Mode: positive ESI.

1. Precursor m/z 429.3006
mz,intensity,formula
83.0839,7,
97.1015,9,C7H13+
109.0996,4,
111.1162,3,
123.0421,5,
135.0411,4,
137.1330,7,C10H17+
163.0387,100,C9H7O3+
164.0439,11,
165.0973,3,
181.0490,27,C9H9O4+
182.0502,3,
249.2545,3,
250.2594,5,
273.2599,3,
319.2620,3,
401.3066,5,C26H41O3+ (CO lost)
429.2987,3,precursor
Annotation?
Tentative composition C27H41O4+. A better scan would help confirm this. RT 7.8 min.

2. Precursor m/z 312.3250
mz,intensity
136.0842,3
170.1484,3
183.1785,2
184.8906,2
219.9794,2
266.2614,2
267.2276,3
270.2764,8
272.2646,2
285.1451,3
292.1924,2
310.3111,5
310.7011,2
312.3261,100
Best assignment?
Tentative composition C20H42NO+. A better scan would help confirm this. RT 7.9 min.

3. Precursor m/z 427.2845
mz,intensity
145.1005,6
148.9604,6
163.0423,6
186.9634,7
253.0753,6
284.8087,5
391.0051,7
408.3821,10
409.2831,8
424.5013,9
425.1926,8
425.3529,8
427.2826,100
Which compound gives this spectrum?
Tentative composition C25H40NaO4+. This ion alone may not settle the call. RT 8.0 min.

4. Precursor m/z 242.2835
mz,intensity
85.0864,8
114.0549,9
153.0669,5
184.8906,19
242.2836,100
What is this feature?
Tentative composition C16H36N+. RT 8.1 min.

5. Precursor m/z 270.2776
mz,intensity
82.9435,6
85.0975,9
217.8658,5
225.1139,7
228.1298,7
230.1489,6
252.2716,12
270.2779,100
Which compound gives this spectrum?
Tentative composition C17H36NO+. A better scan would help confirm this. RT 8.1 min.

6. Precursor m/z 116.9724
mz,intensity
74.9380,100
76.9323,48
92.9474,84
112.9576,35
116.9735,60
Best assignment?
Reads as inorganic or metal-containing ion. RT 8.1 min.

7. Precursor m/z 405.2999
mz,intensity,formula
85.1008,3,
135.0438,7,C8H7O2+
145.0285,4,C9H5O2+
163.0387,100,C9H7O3+
164.0423,11,
165.0450,1,
181.0491,89,C9H9O4+
182.0519,7,
183.0541,1,
405.2973,4,precursor
Which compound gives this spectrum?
Tentatively hexadecyl 3-(3,4-dihydroxyphenyl)prop-2-enoate, CCCCCCCCCCCCCCCCOC(=O)C=Cc1ccc(O)c(O)c1 or a related isomer (C25H40O4, [M+H]+). RT 8.2 min.
Ranked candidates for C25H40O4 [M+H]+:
hexadecyl 3-(3,4-dihydroxyphenyl)prop-2-enoate, CCCCCCCCCCCCCCCCOC(=O)C=Cc1ccc(O)c(O)c1, p=0.59
none of these, p=0.41

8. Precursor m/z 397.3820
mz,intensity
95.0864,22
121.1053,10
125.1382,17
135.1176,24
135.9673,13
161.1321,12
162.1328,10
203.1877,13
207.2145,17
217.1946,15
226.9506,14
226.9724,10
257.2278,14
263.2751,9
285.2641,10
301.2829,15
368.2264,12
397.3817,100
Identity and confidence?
The ion is C29H49+. A better scan would help confirm this. RT 8.2 min.

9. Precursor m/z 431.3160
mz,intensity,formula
83.0872,4,
84.0853,2,
97.1022,3,
111.1170,5,C8H15+
112.1146,2,
135.0422,16,
137.0652,2,
143.0045,2,
145.0331,4,
154.0155,3,
163.0384,100,C9H7O3+
164.0423,8,
165.0591,2,
181.0494,76,C9H9O4+
182.0556,3,
216.0736,2,
309.2660,3,
431.3156,6,precursor
What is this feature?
Tentatively CCCCCCCCC=CCCCCCCCCOC(=O)C=Cc1ccc(O)c(O)c1 or a related isomer (C27H42O4, [M+H]+). RT 8.2 min.
Ranked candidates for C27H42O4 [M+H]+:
CCCCCCCCC=CCCCCCCCCOC(=O)C=Cc1ccc(O)c(O)c1, p=0.62
none of these, p=0.38

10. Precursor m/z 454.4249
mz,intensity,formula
81.0759,5,
138.1273,14,C9H16N+
166.1262,6,
184.1331,39,C10H18NO2+
185.1351,7,
268.2987,15,C18H38N+ (C10H18O3 lost)
270.3156,47,C18H40N+ (C10H16O3 lost)
271.3189,7,
284.8105,4,
371.1724,5,
408.4258,6,
433.1942,5,
436.4163,100,C28H54NO2+ (H2O lost)
437.4207,29,
451.3774,5,
452.3809,7,
452.5446,5,
454.4249,90,precursor
Best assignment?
Tentatively 10-(octadecylamino)-10-oxodecanoic acid, CCCCCCCCCCCCCCCCCCNC(=O)CCCCCCCCC(=O)O or a related isomer (C28H55NO3, [M+H]+). RT 8.2 min.
Ranked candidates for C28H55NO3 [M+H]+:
10-(octadecylamino)-10-oxodecanoic acid, CCCCCCCCCCCCCCCCCCNC(=O)CCCCCCCCC(=O)O, p=0.63
none of these, p=0.37

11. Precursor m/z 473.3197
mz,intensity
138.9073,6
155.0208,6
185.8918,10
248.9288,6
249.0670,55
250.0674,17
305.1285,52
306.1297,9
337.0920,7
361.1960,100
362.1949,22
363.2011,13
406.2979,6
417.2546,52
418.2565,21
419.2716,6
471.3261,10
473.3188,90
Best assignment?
Tentative composition C29H46O3P+. A better scan would help confirm this. RT 8.2 min.

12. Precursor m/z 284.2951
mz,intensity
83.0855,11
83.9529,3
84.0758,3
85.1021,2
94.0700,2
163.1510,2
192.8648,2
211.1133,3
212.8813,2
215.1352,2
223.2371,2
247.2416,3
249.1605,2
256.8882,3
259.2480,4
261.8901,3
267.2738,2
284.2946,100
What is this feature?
The ion is C18H38NO+. RT 8.2 min.

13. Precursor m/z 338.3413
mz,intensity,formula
83.0859,25,C6H11+
95.0853,4,C7H11+
97.0990,5,
100.0763,5,C5H10NO+
111.1159,6,C8H15+
114.0908,6,C6H12NO+
121.1052,5,
123.1176,9,C9H15+
128.1056,8,
135.1193,5,
137.1319,4,C10H17+
142.1216,4,C8H16NO+ (C14H28 lost)
156.1396,7,C9H18NO+ (C13H26 lost)
226.2181,5,C14H28NO+ (C8H16 lost)
282.2820,5,
303.3061,10,C22H39+ (H2O + NH3 lost)
321.3158,24,C22H41O+ (NH3 lost)
338.3405,100,precursor
Best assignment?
Tentatively the lipid FA 22:1 amide (C22H43NO, [M+H]+). RT 8.3 min.

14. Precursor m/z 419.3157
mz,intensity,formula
85.1024,4,C6H13+
113.1281,1,
127.1444,1,
135.0435,4,C8H7O2+
145.0290,5,C9H5O2+
163.0386,99,C9H7O3+
164.0416,12,
165.0469,2,
180.0417,2,
181.0498,100,C9H9O4+
182.0533,10,
199.0641,1,
419.3126,8,precursor
Annotation?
Tentatively heptadecyl 3-(3,4-dihydroxyphenyl)prop-2-enoate, CCCCCCCCCCCCCCCCCOC(=O)C=Cc1ccc(O)c(O)c1 or a related isomer (C26H42O4, [M+H]+). RT 8.3 min.
Ranked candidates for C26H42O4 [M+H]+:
heptadecyl 3-(3,4-dihydroxyphenyl)prop-2-enoate, CCCCCCCCCCCCCCCCCOC(=O)C=Cc1ccc(O)c(O)c1, p=0.68
none of these, p=0.32

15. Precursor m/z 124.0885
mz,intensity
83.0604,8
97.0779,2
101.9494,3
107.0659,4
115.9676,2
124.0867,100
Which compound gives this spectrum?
Mass differences fit HCN to 97.0779. Low-mass fragments fit 83.0604 C4H7N2+. RT 8.3 min.

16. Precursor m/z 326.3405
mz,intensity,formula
115.9619,3,
158.9709,5,
194.8684,4,
199.0353,4,
202.0057,4,
210.8880,5,
223.0885,4,
246.9119,4,
261.9007,4,
266.2841,5,C18H36N+ (C3H8O lost)
276.8909,5,
284.2941,100,C18H38NO+ (C3H6 lost)
285.3003,41,
286.3103,6,C18H40NO+ (C3H4 lost)
304.9091,4,
310.1670,3,
324.3254,8,
326.3405,39,precursor
Annotation?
Tentative composition C21H44NO+. A better scan would help confirm this. RT 8.3 min.

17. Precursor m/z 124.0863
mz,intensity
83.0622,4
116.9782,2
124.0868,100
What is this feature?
Tentative composition C6H10N3+. A better scan would help confirm this. RT 8.4 min.

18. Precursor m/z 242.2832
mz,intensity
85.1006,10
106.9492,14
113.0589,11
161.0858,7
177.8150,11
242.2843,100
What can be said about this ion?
Tentative composition C16H36N+. RT 8.4 min.

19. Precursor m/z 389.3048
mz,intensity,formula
85.1031,3,
119.0477,3,
147.0446,59,C9H7O2+
148.0482,6,
165.0543,100,C9H9O3+
166.0576,10,
389.3048,4,precursor
Annotation?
Tentatively Hexadecyl 3-(4-hydroxyphenyl)prop-2-enoate, CCCCCCCCCCCCCCCCOC(=O)C=Cc1ccc(O)cc1 or a related isomer (C25H40O3, [M+H]+). Likely class: Cinnamic acids and derivatives. RT 8.5 min.
Ranked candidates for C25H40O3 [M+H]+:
Hexadecyl 3-(4-hydroxyphenyl)prop-2-enoate, CCCCCCCCCCCCCCCCOC(=O)C=Cc1ccc(O)cc1, p=0.53
3-(4-hexadecoxyphenyl)prop-2-enoic acid, CCCCCCCCCCCCCCCCOc1ccc(C=CC(=O)O)cc1, p=0.10
none of these, p=0.37

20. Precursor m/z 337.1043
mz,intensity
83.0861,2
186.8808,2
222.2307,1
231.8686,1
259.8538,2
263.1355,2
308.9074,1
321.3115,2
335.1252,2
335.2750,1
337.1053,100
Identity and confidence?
Tentative composition C18H18NaO5+. A better scan would help confirm this. RT 8.5 min.

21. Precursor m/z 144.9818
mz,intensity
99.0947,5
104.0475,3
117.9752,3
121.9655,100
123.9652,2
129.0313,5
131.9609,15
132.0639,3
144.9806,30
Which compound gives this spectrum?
Reads as inorganic or metal-containing ion. RT 8.5 min.

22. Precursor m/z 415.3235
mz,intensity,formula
83.0856,9,C6H11+
90.9747,8,
107.9636,7,
119.0485,15,C8H7O+
147.0430,78,C9H7O2+
148.0493,9,
165.0551,100,C9H9O3+
165.1236,7,
166.0582,18,
167.0578,7,
177.0538,16,C10H9O3+
183.0591,7,
270.8896,7,
309.2784,10,C20H37O2+ (C7H6O lost)
389.7898,11,
413.2693,7,
413.3169,13,
415.3215,8,
Identity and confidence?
Tentative composition C27H43O3+. A better scan would help confirm this. RT 8.5 min.

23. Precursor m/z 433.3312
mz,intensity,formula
85.1023,3,
99.1163,2,
117.0314,1,
135.0434,7,C8H7O2+
136.0485,1,
145.0283,5,C9H5O2+
163.0388,100,C9H7O3+
164.0422,15,
181.0492,100,C9H9O4+
182.0519,11,
433.3278,6,precursor
What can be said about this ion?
Likely formula C27H44O4 ([M+H]+, ion C27H45O4+). Likely class: Cinnamic acids and derivatives. RT 8.6 min.
Ranked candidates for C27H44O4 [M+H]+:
octadecyl (E)-3-(3,4-dihydroxyphenyl)prop-2-enoate, CCCCCCCCCCCCCCCCCCOC(=O)C=Cc1ccc(O)c(O)c1, p=0.48
none of these, p=0.52

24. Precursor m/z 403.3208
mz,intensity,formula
119.0489,9,C8H7O+
123.1227,4,
147.0438,100,C9H7O2+
148.0472,9,
163.0435,4,
164.0496,3,
165.0534,84,C9H9O3+
166.0582,19,
181.0572,4,
184.0826,4,
200.9468,7,
323.9801,6,
336.9846,5,
337.0999,8,
345.2440,4,
377.9932,6,
387.0147,4,
403.3236,9,precursor
Best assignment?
Likely formula C26H42O3 ([M+H]+, ion C26H43O3+). A better scan would help confirm this. RT 8.7 min.

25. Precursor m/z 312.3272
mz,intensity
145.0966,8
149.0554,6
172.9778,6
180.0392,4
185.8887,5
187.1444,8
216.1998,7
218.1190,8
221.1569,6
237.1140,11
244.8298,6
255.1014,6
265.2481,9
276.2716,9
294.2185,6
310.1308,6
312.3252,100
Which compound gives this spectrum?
Tentative composition C20H42NO+. A better scan would help confirm this. RT 8.7 min.

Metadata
Organism: Homo sapiens
Mass spectrometer: impact
Extract: ethanol-water (9:1)
Material: feces
Clinical group: healthy
Method: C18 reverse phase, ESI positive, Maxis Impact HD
Time: day 18
Data set: Malawi Legume Study
Tags: Stool, metabolomics
MassIVE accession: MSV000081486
